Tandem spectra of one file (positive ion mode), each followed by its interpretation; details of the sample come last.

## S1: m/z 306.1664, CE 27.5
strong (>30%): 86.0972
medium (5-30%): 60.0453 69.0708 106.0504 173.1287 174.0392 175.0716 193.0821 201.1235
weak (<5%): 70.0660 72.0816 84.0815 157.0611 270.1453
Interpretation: Tentatively Leu-Ser-Ser, CC(C)CC(N)C(=O)NC(CO)C(=O)NC(CO)C(=O)O or a related isomer (C12H23N3O6, [M+H]+). Confidence 0.50.
Peak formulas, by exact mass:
  201.1235: C9H17N2O3+
  193.0821: C6H13N2O5+
  175.0716: C6H11N2O4+
  174.0392: C6H8NO5+
  173.1287: C8H17N2O2+
  157.0611: C6H9N2O3+
  106.0504: C3H8NO3+
  86.0972: C5H12N+
  70.0660: C4H8N+
  69.0708: C5H9+
  60.0453: C2H6NO+
Chance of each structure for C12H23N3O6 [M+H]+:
  Leu-Ser-Ser, CC(C)CC(N)C(=O)NC(CO)C(=O)NC(CO)C(=O)O: 0.39
  Ile-Ser-Ser, CCC(C)C(N)C(=O)NC(CO)C(=O)NC(CO)C(=O)O: 0.08
  not listed: 0.53

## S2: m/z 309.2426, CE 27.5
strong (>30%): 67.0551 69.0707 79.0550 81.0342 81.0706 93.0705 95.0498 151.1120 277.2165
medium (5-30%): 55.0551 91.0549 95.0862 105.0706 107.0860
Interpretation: A weak lead: FA 18:3;O methyl ester, C19H32O3, [M+H]+. Confidence 0.63.
Peak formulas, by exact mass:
  277.2165: C18H29O2+
  151.1120: C10H15O+
  107.0860: C8H11+
  105.0706: C8H9+
  95.0862: C7H11+
  95.0498: C6H7O+
  93.0705: C7H9+
  91.0549: C7H7+
  81.0706: C6H9+
  81.0342: C5H5O+
  79.0550: C6H7+
  69.0707: C5H9+
  67.0551: C5H7+
  55.0551: C4H7+

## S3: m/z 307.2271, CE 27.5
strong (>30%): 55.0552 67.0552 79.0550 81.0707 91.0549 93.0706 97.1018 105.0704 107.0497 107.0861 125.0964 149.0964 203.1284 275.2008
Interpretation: A weak lead: FA 18:4;O methyl ester, C19H30O3, [M+H]+. Confidence 0.51.
Peak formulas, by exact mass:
  275.2008: C18H27O2+
  149.0964: C10H13O+
  125.0964: C8H13O+
  107.0861: C8H11+
  107.0497: C7H7O+
  105.0704: C8H9+
  97.1018: C7H13+
  93.0706: C7H9+
  91.0549: C7H7+
  81.0707: C6H9+
  79.0550: C6H7+
  67.0552: C5H7+
  55.0552: C4H7+

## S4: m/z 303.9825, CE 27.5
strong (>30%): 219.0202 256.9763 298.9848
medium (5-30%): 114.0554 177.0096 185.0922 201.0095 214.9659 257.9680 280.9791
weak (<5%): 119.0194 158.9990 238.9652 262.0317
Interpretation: Likely metal adduct ion. Confidence 0.52.

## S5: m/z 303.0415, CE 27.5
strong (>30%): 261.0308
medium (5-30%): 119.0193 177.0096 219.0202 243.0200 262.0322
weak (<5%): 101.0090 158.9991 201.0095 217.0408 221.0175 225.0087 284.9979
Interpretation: Precursor loses C2H2O to 261.0308, C2H4O2 to 243.0200. No confident formula. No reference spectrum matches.

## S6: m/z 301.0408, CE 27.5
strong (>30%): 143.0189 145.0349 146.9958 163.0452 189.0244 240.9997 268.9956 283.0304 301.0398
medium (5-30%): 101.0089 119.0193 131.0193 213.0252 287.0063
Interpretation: Precursor loses H2O to 283.0304. No confident formula. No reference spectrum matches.

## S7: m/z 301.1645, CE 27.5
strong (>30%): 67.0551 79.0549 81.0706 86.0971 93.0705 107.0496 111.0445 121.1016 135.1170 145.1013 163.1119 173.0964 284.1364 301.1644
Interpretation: Precursor loses C6H12O6 to 121.1016. Small ions: 163.1119 C11H15O+, 135.1170 C10H15+, 121.1016 C9H13+, 111.0445 C6H7O2+, 107.0496 C7H7O+, 93.0705 C7H9+, 86.0971 C5H12N+, 81.0706 C6H9+, 79.0549 C6H7+. Possible markers: 86.0971 (leucine or isoleucine immonium). No confident formula. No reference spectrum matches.

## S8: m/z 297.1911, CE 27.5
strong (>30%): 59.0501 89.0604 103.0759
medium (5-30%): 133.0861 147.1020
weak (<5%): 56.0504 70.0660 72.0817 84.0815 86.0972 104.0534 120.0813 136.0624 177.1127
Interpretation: [M+H]+ of C13H28O7; best candidate, uncertain: hexaethylene glycol monomethyl ether, COCCOCCOCCOCCOCCOCCO. Confidence 0.69.
Peak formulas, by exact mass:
  147.1020: C7H15O3+
  133.0861: C6H13O3+
  103.0759: C5H11O2+
  89.0604: C4H9O2+
  59.0501: C3H7O+
Chance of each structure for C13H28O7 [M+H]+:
  hexaethylene glycol monomethyl ether, COCCOCCOCCOCCOCCOCCO: 0.69
  not listed: 0.31

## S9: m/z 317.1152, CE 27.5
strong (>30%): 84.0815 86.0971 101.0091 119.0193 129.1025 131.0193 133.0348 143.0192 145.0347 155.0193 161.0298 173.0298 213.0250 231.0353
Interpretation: Small ions: 129.1025 C6H13N2O+, 86.0971 C5H12N+, 84.0815 C5H10N+. Possible markers: 86.0971 (leucine or isoleucine immonium), 84.0815 (lysine or pipecolate immonium). No confident formula. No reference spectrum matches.

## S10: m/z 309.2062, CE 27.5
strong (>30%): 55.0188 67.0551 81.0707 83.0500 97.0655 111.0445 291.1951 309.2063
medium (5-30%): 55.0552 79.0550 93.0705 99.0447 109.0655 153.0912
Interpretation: A weak lead: FA 18:4;O2, C18H28O4, [M+H]+. Confidence 0.56.
Peak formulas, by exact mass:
  309.2063: precursor
  153.0912: C9H13O2+
  111.0445: C6H7O2+
  109.0655: C7H9O+
  99.0447: C5H7O2+
  97.0655: C6H9O+
  93.0705: C7H9+
  83.0500: C5H7O+
  81.0707: C6H9+
  79.0550: C6H7+
  67.0551: C5H7+
  55.0552: C4H7+
  55.0188: C3H3O+

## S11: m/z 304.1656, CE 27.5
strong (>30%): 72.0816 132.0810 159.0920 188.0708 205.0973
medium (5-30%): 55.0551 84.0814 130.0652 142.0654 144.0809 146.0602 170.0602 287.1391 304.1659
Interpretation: Likely Val-trp, CC(C)C(N)C(=O)NC(Cc1c[nH]c2ccccc12)C(=O)O or a close isomer (C16H21N3O3, [M+H]+). Class: Carboxylic acids and derivatives. Confidence 0.74.
Peak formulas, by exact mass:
  304.1659: precursor
  287.1391: C16H19N2O3+
  205.0973: C11H13N2O2+
  188.0708: C11H10NO2+
  170.0602: C11H8NO+
  159.0920: C10H11N2+
  146.0602: C9H8NO+
  144.0809: C10H10N+
  142.0654: C10H8N+
  132.0810: C9H10N+
  130.0652: C9H8N+
  84.0814: C5H10N+
  72.0816: C4H10N+
  55.0551: C4H7+
Chance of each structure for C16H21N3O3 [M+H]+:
  Val-trp, CC(C)C(N)C(=O)NC(Cc1c[nH]c2ccccc12)C(=O)O: 0.74
  tryptophylvaline, CC(C)C(NC(=O)C(N)Cc1c[nH]c2ccccc12)C(=O)O: 0.04
  2-(2-aminopentanoylamino)-3-(1H-indol-3-yl)propanoic acid, CCCC(N)C(=O)NC(Cc1c[nH]c2ccccc12)C(=O)O: 0.03
  not listed: 0.19

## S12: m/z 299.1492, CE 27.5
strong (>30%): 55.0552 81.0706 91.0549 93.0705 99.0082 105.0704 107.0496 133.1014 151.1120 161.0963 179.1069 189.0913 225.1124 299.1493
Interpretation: C15H23O6+; most likely C15H22O6 as [M+H]+. No structure assigned. Confidence 0.80.
Peak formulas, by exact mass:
  299.1493: precursor
  225.1124: C12H17O4+
  189.0913: C12H13O2+
  179.1069: C11H15O2+
  161.0963: C11H13O+
  151.1120: C10H15O+
  133.1014: C10H13+
  107.0496: C7H7O+
  105.0704: C8H9+
  99.0082: C4H3O3+
  93.0705: C7H9+
  91.0549: C7H7+
  81.0706: C6H9+
  55.0552: C4H7+

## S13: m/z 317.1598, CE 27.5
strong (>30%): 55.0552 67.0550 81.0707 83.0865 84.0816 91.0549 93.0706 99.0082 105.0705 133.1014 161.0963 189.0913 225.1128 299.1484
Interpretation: Small ions: 133.1014 C10H13+, 105.0705 C8H9+, 99.0082 C4H3O3+, 93.0706 C7H9+, 91.0549 C7H7+, 81.0707 C6H9+. Possible markers: 91.0549 (benzyl or tropylium). No confident formula. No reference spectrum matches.

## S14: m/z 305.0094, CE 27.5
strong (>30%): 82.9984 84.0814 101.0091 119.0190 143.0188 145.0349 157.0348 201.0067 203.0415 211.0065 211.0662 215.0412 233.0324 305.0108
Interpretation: Small ions: 84.0814 C5H10N+. Possible markers: 84.0814 (lysine or pipecolate immonium). No confident formula. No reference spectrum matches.

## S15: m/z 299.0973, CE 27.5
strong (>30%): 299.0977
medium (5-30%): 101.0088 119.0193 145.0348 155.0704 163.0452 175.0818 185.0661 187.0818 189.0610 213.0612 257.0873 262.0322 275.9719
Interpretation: Precursor loses C2H2O to 257.0873. No confident formula. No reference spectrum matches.

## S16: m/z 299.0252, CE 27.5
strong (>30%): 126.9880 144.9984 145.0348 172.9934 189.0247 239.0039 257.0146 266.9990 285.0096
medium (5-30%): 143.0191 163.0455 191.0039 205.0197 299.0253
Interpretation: Tentative composition C12H12ClN2O3S+. Confidence 0.57.
Peak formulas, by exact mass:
  299.0253: precursor
  285.0096: C11H10ClN2O3S+
  266.9990: C11H8ClN2O2S+
  257.0146: C10H10ClN2O2S+
  239.0039: C10H8ClN2OS+
  191.0039: C6H8ClN2OS+
  172.9934: C6H6ClN2S+
  163.0455: C9H9NS+•

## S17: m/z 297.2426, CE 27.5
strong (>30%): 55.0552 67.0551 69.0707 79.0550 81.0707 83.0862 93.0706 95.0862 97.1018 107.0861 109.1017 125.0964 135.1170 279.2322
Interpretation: A weak lead: FA 18:1;O2, C18H34O4, [M+H-H2O]+. Confidence 0.54.
Peak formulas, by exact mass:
  279.2322: C18H31O2+
  135.1170: C10H15+
  125.0964: C8H13O+
  109.1017: C8H13+
  107.0861: C8H11+
  97.1018: C7H13+
  95.0862: C7H11+
  93.0706: C7H9+
  83.0862: C6H11+
  81.0707: C6H9+
  79.0550: C6H7+
  69.0707: C5H9+
  67.0551: C5H7+
  55.0552: C4H7+

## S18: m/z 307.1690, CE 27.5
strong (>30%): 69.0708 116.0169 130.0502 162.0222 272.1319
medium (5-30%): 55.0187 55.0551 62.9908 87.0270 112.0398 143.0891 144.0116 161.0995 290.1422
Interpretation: C13H27N2O4S+; most likely C13H26N2O4S as [M+H]+. No structure assigned. Confidence 0.77.
Peak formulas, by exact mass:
  290.1422: C13H24NO4S+
  272.1319: C13H22NO3S+
  162.0222: C5H8NO3S+
  161.0995: C8H17OS+
  144.0116: C5H6NO2S+
  143.0891: C8H15S+
  130.0502: C5H8NO3+
  116.0169: C4H6NOS+
  112.0398: C5H6NO2+
  87.0270: C4H7S+
  69.0708: C5H9+
  62.9908: CH3OS+
  55.0551: C4H7+
  55.0187: C3H3O+
Chance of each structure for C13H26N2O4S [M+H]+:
  CCCCCCC(O)CSCC(N)C(=O)NCC(=O)O (in silico): 0.12
  not listed: 0.88

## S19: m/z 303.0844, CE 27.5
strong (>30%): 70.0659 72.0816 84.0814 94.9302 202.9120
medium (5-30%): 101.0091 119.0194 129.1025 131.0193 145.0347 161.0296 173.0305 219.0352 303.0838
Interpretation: Small ions: 129.1025 C6H13N2O+, 84.0814 C5H10N+. Possible markers: 84.0814 (lysine or pipecolate immonium). No confident formula. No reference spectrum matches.

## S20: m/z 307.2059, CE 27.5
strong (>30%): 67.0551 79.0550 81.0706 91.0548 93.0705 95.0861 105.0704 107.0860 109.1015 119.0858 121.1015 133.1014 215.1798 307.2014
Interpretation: Tentative composition C22H27O+. Confidence 0.78.
Peak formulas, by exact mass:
  215.1798: C16H23+
  133.1014: C10H13+
  121.1015: C9H13+
  119.0858: C9H11+
  109.1015: C8H13+
  107.0860: C8H11+
  105.0704: C8H9+
  95.0861: C7H11+
  93.0705: C7H9+
  91.0548: C7H7+
  81.0706: C6H9+
  79.0550: C6H7+
  67.0551: C5H7+

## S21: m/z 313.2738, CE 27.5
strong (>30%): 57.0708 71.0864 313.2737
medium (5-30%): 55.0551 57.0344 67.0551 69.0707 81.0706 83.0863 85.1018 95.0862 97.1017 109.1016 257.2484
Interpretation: Probably MG 16:0, C19H38O4, as [M+H-H2O]+. Confidence 0.84.
Peak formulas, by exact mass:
  313.2737: precursor
  257.2484: C16H33O2+
  109.1016: C8H13+
  97.1017: C7H13+
  95.0862: C7H11+
  85.1018: C6H13+
  83.0863: C6H11+
  81.0706: C6H9+
  71.0864: C5H11+
  69.0707: C5H9+
  67.0551: C5H7+
  57.0708: C4H9+
  57.0344: C3H5O+
  55.0551: C4H7+

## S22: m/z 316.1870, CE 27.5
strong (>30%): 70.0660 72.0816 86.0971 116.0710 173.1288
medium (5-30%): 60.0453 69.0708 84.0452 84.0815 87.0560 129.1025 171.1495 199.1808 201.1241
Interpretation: Tentatively Ser-Leu-Pro, CC(C)CC(NC(=O)C(N)CO)C(=O)N1CCCC1C(=O)O or a related isomer (C14H25N3O5, [M+H]+). Confidence 0.52.
Peak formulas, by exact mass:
  201.1241: C9H17N2O3+
  199.1808: C11H23N2O+
  173.1288: C8H17N2O2+
  171.1495: C9H19N2O+
  129.1025: C6H13N2O+
  116.0710: C5H10NO2+
  87.0560: C3H7N2O+
  86.0971: C5H12N+
  84.0815: C5H10N+
  84.0452: C4H6NO+
  72.0816: C4H10N+
  70.0660: C4H8N+
  69.0708: C5H9+
  60.0453: C2H6NO+
Chance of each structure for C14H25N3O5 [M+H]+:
  Ser-Ile-Pro, CCC(C)C(NC(=O)C(N)CO)C(=O)N1CCCC1C(=O)O: 0.17
  Ser-Leu-Pro, CC(C)CC(NC(=O)C(N)CO)C(=O)N1CCCC1C(=O)O: 0.05
  Ile-Ser-Pro, CCC(C)C(N)C(=O)NC(CO)C(=O)N1CCCC1C(=O)O: 0.05
  not listed: 0.73

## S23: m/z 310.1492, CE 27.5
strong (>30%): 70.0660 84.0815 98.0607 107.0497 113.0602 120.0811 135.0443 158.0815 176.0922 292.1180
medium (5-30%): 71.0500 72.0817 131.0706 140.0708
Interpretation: Small ions: 158.0815 C7H12NO3+, 140.0708 C7H10NO2+, 131.0706 C6H11O3+, 120.0811 C8H10N+, 113.0602 C6H9O2+, 107.0497 C7H7O+, 98.0607 C5H8NO+, 84.0815 C5H10N+. Possible markers: 120.0811 (phenylalanine immonium), 84.0815 (lysine or pipecolate immonium). Tentative formulas, best first: C12H24NO8+ 0.32. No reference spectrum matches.

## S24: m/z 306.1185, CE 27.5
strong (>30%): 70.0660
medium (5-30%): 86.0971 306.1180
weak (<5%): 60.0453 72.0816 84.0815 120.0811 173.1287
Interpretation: Tentative composition C12H20NO8+. Confidence 0.89.
Peak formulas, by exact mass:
  306.1180: precursor
  86.0971: C5H12N+
  70.0660: C4H8N+

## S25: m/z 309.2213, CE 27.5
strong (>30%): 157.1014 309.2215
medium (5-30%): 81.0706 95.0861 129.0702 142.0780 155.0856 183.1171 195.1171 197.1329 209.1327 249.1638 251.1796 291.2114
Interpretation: Tentative composition C22H29O+. This spectrum alone may not be enough to confirm it. Confidence 0.57.
Peak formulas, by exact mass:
  309.2215: precursor
  291.2114: C22H27+
  251.1796: C19H23+
  249.1638: C19H21+
  209.1327: C16H17+
  197.1329: C15H17+
  195.1171: C15H15+
  183.1171: C14H15+
  157.1014: C12H13+
  155.0856: C12H11+
  142.0780: C11H10+•
  129.0702: C10H9+
  95.0861: C7H11+
  81.0706: C6H9+

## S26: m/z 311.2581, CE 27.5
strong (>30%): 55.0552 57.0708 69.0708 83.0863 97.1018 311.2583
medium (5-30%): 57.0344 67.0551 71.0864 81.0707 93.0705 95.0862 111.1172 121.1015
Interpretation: A weak lead: MG 16:1, C19H36O4, [M+H-H2O]+. Confidence 0.52.
Peak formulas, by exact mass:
  311.2583: precursor
  121.1015: C9H13+
  111.1172: C8H15+
  97.1018: C7H13+
  95.0862: C7H11+
  93.0705: C7H9+
  83.0863: C6H11+
  81.0707: C6H9+
  71.0864: C5H11+
  69.0708: C5H9+
  67.0551: C5H7+
  57.0708: C4H9+
  57.0344: C3H5O+
  55.0552: C4H7+

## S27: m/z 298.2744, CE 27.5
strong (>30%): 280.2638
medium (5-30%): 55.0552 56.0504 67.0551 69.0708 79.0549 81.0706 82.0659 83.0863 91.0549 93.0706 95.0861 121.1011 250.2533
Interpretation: A weak lead: SPB 18:2;O2, C18H35NO2, [M+H]+. Confidence 0.51.
Peak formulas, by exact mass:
  280.2638: C18H34NO+
  250.2533: C17H32N+
  121.1011: C9H13+
  95.0861: C7H11+
  93.0706: C7H9+
  91.0549: C7H7+
  83.0863: C6H11+
  82.0659: C5H8N+
  81.0706: C6H9+
  79.0549: C6H7+
  69.0708: C5H9+
  67.0551: C5H7+
  56.0504: C3H6N+
  55.0552: C4H7+

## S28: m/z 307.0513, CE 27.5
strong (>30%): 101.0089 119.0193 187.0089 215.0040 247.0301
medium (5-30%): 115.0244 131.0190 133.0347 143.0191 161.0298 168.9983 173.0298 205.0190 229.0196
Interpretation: Precursor loses C2H4O2 to 247.0301, C6H8O6 to 131.0190. No confident formula. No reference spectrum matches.

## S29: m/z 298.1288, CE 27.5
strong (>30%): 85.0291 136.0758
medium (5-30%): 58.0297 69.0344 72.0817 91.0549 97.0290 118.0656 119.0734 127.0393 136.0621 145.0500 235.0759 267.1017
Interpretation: C14H20NO6+; most likely C14H19NO6 as [M+H]+. No structure assigned. Confidence 0.72.
Peak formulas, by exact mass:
  145.0500: C6H9O4+
  136.0758: C8H10NO+
  127.0393: C6H7O3+
  119.0734: C8H9N+•
  118.0656: C8H8N+
  97.0290: C5H5O2+
  91.0549: C7H7+
  85.0291: C4H5O2+
  72.0817: C4H10N+
  69.0344: C4H5O+
  58.0297: C2H4NO+
Chance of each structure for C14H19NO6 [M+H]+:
  OCC1OC(ON=CCc2ccccc2)C(O)C(O)C1O: 0.44
  not listed: 0.56

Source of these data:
Species named by the depositors: Lycium chinense
Mass spectrometer: Q Exactive
Project: Reference metabolome of Lycium chinense, several tissues, redundant spectra removed
